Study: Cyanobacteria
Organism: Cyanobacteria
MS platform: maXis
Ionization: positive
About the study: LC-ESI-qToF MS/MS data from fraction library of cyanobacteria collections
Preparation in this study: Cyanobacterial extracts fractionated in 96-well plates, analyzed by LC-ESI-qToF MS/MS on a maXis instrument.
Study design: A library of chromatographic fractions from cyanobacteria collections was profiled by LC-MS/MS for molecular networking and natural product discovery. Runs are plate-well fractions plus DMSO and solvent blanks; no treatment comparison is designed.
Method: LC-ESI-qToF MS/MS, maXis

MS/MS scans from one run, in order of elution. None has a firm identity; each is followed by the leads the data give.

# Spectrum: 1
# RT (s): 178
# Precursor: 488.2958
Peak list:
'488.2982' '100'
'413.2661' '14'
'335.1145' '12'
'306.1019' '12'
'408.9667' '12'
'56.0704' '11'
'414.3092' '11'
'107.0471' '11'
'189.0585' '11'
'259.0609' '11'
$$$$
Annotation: Best ion formula, uncertain: C26H43NNaO6+. A better scan would help confirm this.

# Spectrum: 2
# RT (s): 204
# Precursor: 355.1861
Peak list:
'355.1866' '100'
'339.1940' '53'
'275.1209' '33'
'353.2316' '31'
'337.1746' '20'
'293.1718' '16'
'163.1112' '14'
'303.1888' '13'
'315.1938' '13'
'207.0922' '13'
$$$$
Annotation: Best ion formula, uncertain: C20H28NaO4+. A better scan would help confirm this.

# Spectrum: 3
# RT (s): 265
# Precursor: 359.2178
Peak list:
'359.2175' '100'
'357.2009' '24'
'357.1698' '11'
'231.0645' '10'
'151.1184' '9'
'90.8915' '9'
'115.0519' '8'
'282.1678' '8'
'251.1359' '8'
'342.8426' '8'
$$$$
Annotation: Best ion formula, uncertain: C20H32NaO4+. Another ion of the same compound would help confirm this.

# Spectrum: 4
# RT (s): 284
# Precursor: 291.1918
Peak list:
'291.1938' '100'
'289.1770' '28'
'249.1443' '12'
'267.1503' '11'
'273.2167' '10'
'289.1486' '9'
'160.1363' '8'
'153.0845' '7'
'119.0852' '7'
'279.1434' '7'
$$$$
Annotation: Best ion formula, uncertain: C16H28NaO3+. Another ion of the same compound would help confirm this.

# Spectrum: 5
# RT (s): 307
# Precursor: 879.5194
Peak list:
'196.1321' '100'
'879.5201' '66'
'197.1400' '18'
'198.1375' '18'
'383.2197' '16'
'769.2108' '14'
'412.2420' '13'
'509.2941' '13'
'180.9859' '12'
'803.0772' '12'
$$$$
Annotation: [M+H]+ of C47H70N6O10; probably dolastatin 16, CC1OC(=O)C(C)C(C(C)C)NC(=O)C2CCCN2C(=O)C(C(C)Cc2ccccc2)NC(=O)C2CCCN2C(=O)C(C(C)C)N(C)C(=O)C(C(C)C)OC(=O)C2CCCN2C1=O or a near isomer. (p = 0.73).
Structure candidates for C47H70N6O10 [M+H]+, most likely first: dolastatin 16, CC1OC(=O)C(C)C(C(C)C)NC(=O)C2CCCN2C(=O)C(C(C)Cc2ccccc2)NC(=O)C2CCCN2C(=O)C(C(C)C)N(C)C(=O)C(C(C)C)OC(=O)C2CCCN2C1=O, p=0.73; none of these, p=0.27
Fragment ions: 879.5201 C47H71N6O10+ precursor; 197.1400 C9H17N4O+; 196.1321 C11H18NO2+

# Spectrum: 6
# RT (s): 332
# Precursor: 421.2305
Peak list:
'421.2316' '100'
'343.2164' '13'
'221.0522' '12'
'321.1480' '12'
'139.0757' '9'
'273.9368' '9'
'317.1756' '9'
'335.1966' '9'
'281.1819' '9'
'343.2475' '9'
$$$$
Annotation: Best ion formula, uncertain: C18H39NaO7P+.

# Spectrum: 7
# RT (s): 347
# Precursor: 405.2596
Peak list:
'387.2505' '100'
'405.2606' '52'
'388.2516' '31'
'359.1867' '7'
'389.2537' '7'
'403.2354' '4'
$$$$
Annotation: [M+H]+ of C24H36O5; a weak lead is 3a-7,12-diketo-cholanic-acid, CC(CCC(=O)O)C1CCC2C3C(=O)CC4CC(O)CCC4(C)C3CC(=O)C12C or something close to it. (p = 0.56).
Structure candidates for C24H36O5 [M+H]+, most likely first: 3a-7,12-diketo-cholanic-acid, CC(CCC(=O)O)C1CCC2C3C(=O)CC4CC(O)CCC4(C)C3CC(=O)C12C, p=0.34; none of these, p=0.66
Fragment ions: 405.2606 C24H37O5+ precursor; 387.2505 C24H35O4+ (loss of H2O)

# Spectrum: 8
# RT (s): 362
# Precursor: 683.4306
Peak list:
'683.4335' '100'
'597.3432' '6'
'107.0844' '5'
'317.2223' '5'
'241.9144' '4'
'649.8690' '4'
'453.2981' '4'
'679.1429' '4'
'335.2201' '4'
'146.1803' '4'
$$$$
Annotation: Best ion formula, uncertain: C35H64NaO11+. Another ion of the same compound would help confirm this.
